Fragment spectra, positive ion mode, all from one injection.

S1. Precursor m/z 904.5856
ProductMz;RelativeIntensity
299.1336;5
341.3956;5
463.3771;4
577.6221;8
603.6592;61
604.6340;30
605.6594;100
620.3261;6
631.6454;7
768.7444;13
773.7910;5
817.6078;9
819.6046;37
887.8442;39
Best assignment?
Tentative composition C47H87NO13P+. Observed at 84.0 min.

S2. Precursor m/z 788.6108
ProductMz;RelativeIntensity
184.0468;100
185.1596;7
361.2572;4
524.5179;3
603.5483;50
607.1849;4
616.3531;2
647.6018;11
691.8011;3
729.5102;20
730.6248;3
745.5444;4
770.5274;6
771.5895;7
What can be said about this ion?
Tentative composition C44H87NO8P+. Observed at 85.9 min.

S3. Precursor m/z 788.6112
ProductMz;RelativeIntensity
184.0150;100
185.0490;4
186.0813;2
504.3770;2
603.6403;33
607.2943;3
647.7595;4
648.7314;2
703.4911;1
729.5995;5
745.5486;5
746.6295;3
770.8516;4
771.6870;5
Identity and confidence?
Tentatively the lipid PC 36:1 (C44H86NO8P, [M+H]+). Observed at 84.8 min.
Peak formulas, by exact mass: m/z 603.6403 C42H83O+; m/z 184.0150 C7H7NO3P+

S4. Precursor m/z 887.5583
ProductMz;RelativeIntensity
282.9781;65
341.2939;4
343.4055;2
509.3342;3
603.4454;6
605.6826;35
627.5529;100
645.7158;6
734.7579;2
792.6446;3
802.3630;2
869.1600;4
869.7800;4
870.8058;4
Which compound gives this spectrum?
Tentatively the lipid PI 38:4 (C47H83O13P, [M+H]+). This scan alone may not settle the call. Observed at 83.6 min.
Peak formulas, by exact mass: m/z 627.5529 C38H75O6+; m/z 603.4454 C33H63O9+

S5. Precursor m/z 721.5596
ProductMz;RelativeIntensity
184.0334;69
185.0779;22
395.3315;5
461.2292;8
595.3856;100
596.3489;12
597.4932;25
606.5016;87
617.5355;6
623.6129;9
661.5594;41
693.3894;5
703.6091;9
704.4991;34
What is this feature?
Tentative composition C42H78N2O5P+. This scan alone may not settle the call. Some main peaks are unassigned, so the spectrum may be mixed. Observed at 86.3 min.

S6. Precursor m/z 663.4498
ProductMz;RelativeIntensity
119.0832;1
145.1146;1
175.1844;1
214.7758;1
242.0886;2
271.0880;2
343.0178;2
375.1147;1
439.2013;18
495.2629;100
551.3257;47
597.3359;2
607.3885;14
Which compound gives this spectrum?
Likely Tris(2,4-di-tert-butylphenyl)phosphate, CC(C)(C)c1ccc(OP(=O)(Oc2ccc(C(C)(C)C)cc2C(C)(C)C)Oc2ccc(C(C)(C)C)cc2C(C)(C)C)c(C(C)(C)C)c1 or a close isomer (C42H63O4P, [M+H]+). Likely class: Organic phosphoric acids and derivatives. Observed at 86.5 min.
Candidates for C42H63O4P [M+H]+, with the chance of each: Tris(2,4-di-tert-butylphenyl)phosphate, CC(C)(C)c1ccc(OP(=O)(Oc2ccc(C(C)(C)C)cc2C(C)(C)C)Oc2ccc(C(C)(C)C)cc2C(C)(C)C)c(C(C)(C)C)c1: 0.43; tris(3,5-ditert-butylphenyl) phosphate, CC(C)(C)c1cc(OP(=O)(Oc2cc(C(C)(C)C)cc(C(C)(C)C)c2)Oc2cc(C(C)(C)C)cc(C(C)(C)C)c2)cc(C(C)(C)C)c1: 0.04; none of these: 0.53
Peak formulas, by exact mass: m/z 607.3885 C38H56O4P+ (loss of C4H8); m/z 551.3257 C34H48O4P+; m/z 495.2629 C30H40O4P+; m/z 439.2013 C26H32O4P+

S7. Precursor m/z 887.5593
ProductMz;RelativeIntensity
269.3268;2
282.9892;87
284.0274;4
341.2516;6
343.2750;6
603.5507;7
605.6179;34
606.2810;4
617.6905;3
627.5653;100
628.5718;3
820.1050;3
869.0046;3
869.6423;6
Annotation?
Tentatively the lipid PI 38:4 (C47H83O13P, [M+H]+). This scan alone may not settle the call. Observed at 85.8 min.
Peak formulas, by exact mass: m/z 627.5653 C42H75O3+; m/z 605.6179 C41H81O2+; m/z 603.5507 C36H75O6+

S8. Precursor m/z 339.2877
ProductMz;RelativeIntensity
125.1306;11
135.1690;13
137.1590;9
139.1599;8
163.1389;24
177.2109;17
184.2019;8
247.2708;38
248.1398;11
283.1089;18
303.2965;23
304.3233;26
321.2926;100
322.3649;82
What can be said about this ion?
Tentative composition C21H39O3+. This scan alone may not settle the call. Some main peaks are unassigned, so the spectrum may be mixed. Observed at 86.8 min.

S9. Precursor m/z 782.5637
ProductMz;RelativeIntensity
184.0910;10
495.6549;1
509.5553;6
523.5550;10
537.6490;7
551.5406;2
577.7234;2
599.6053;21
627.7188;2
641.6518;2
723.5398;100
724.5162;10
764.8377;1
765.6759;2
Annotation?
Tentative composition C44H81NO8P+. This scan alone may not settle the call. Some main peaks are unassigned, so the spectrum may be mixed. Observed at 84.5 min.

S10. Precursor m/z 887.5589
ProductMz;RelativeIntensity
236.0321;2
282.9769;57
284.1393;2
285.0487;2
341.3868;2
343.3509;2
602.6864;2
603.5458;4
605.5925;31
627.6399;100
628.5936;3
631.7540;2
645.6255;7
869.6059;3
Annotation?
Tentatively the lipid PI 38:4 (C47H83O13P, [M+H]+). This scan alone may not settle the call. Observed at 84.7 min.

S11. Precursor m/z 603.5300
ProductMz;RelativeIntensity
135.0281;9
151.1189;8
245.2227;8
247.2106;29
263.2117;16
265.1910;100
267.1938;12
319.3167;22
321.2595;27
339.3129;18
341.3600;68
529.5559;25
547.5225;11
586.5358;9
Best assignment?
Composition C39H71O4+; not identified further. This scan alone may not settle the call. Observed at 82.8 min.

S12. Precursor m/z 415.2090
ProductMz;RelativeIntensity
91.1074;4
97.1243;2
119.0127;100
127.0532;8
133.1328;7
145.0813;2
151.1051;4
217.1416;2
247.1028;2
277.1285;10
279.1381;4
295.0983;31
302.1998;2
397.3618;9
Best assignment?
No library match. No confident formula. Fragments with one fitting formula: 133.1328 C6H17N2O+, 127.0532 C10H7+. Observed at 85.2 min.

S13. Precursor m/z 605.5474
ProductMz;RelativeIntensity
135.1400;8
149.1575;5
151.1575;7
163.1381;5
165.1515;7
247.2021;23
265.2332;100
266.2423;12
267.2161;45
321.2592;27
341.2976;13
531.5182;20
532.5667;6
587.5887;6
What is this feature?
Composition C39H73O4+; not identified further. This scan alone may not settle the call. Observed at 84.9 min.

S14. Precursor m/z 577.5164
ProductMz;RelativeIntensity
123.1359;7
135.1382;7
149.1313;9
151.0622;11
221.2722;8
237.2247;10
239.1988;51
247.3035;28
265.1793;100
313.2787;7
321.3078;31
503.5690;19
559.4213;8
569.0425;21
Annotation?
Tentative composition C37H69O4+. Observed at 82.7 min.
Peak formulas, by exact mass: m/z 265.1793 C16H25O3+; m/z 239.1988 C15H27O2+; m/z 149.1313 C11H17+

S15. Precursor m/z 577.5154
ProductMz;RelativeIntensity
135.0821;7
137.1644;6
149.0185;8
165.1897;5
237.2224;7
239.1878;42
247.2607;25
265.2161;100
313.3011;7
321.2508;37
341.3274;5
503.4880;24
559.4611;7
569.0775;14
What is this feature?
Tentative composition C37H69O4+. Observed at 83.8 min.

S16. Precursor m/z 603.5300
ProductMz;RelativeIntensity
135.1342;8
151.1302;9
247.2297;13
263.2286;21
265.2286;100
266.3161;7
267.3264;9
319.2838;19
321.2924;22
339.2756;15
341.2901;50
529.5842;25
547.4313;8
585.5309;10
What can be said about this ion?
Tentative composition C39H71O4+. This scan alone may not settle the call. Some main peaks are unassigned, so the spectrum may be mixed. Observed at 83.9 min.

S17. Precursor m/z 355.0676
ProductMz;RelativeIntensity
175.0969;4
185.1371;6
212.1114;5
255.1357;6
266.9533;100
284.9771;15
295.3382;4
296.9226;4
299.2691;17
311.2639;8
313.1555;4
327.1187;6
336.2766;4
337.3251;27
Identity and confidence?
Likely siloxane background ion. This scan alone may not settle the call. Observed at 86.6 min.

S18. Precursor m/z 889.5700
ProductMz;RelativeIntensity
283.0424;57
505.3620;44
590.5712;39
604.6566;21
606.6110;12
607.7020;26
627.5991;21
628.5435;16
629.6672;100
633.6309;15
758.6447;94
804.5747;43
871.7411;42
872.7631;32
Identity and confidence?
Tentative composition C47H86O13P+. Another ion of the same compound would help confirm this. Observed at 84.1 min.

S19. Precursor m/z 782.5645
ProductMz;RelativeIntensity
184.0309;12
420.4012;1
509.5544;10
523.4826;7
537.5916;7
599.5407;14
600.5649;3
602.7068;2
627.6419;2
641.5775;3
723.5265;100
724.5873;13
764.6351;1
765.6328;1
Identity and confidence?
Tentative composition C44H81NO8P+. This scan alone may not settle the call. Observed at 85.5 min.
Peak formulas, by exact mass: m/z 723.5265 C42H76O7P+ (loss of C2H5NO); m/z 599.5407 C43H69N+•; m/z 523.4826 C37H63O+

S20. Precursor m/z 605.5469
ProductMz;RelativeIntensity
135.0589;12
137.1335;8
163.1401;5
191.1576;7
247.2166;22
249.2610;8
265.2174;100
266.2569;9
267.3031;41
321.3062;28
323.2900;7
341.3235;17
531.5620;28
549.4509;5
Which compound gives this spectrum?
Composition C39H73O4+; not identified further. This scan alone may not settle the call. Observed at 83.8 min.

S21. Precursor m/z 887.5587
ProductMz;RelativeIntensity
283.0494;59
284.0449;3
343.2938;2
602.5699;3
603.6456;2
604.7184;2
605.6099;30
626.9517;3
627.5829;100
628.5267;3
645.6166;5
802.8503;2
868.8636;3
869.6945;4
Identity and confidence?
Tentatively the lipid PI 38:4 (C47H83O13P, [M+H]+). This scan alone may not settle the call. Observed at 86.9 min.
Peak formulas, by exact mass: m/z 645.6166 C43H81O3+; m/z 283.0494 C16H12O3P+

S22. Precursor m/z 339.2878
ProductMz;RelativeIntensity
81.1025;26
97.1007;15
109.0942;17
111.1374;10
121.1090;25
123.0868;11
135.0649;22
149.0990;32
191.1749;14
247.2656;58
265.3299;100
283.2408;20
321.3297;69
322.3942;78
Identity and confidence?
Composition C21H39O3+; not identified further. This scan alone may not settle the call. Some main peaks are unassigned, so the spectrum may be mixed. Observed at 85.4 min.

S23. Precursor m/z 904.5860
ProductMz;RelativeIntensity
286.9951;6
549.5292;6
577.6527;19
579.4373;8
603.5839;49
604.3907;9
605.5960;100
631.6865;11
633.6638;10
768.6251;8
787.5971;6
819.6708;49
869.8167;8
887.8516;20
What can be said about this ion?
Tentative composition C47H87NO13P+. Observed at 86.2 min.

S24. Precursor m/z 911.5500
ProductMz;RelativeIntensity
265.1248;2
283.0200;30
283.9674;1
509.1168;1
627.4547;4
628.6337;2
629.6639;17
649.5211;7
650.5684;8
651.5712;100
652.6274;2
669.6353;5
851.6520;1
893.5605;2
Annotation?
Tentative composition C49H82O13P+. What was isolated is the M+2 isotope of that ion. Observed at 83.9 min.

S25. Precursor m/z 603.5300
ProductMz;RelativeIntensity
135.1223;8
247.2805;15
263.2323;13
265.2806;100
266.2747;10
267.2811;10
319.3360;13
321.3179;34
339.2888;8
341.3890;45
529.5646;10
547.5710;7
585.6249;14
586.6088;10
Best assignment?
Tentative composition C39H71O4+. Observed at 86.0 min.

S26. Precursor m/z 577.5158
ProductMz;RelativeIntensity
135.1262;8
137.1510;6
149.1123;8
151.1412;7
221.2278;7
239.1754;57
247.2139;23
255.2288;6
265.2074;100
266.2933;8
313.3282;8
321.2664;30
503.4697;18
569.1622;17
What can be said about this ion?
Tentative composition C37H69O4+. This scan alone may not settle the call. Some main peaks are unassigned, so the spectrum may be mixed. Observed at 86.9 min.

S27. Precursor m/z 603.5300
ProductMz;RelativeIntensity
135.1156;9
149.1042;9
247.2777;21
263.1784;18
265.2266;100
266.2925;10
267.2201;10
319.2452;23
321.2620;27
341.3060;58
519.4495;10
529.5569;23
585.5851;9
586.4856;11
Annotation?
Tentative composition C39H71O4+. This scan alone may not settle the call. Observed at 84.9 min.

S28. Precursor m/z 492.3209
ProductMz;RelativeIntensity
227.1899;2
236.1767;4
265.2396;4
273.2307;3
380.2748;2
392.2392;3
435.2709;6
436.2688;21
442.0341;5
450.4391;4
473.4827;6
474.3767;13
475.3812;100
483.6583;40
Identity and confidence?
Tentative composition C28H47NO4P+. Another ion of the same compound would help confirm this. Some main peaks are unassigned, so the spectrum may be mixed. Observed at 83.2 min.

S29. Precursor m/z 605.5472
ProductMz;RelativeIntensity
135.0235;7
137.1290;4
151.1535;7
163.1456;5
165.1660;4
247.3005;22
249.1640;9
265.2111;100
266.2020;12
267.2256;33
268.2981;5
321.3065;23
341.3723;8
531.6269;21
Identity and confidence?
Tentative composition C39H73O4+. Some main peaks are unassigned, so the spectrum may be mixed. Observed at 86.0 min.

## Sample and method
Organism or sample type: Homo sapiens
Mass spectrometer: LTQ Orbitrap Velos
Preparation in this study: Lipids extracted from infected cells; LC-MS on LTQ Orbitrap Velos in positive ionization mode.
Sample: time: 0 h post-infection; strain: 2B4; material: cells; method: lipidomics, positive ionization, LTQ Orbitrap Velos; treatment: icSARS-CoV infection; dose: MOI 5
Title: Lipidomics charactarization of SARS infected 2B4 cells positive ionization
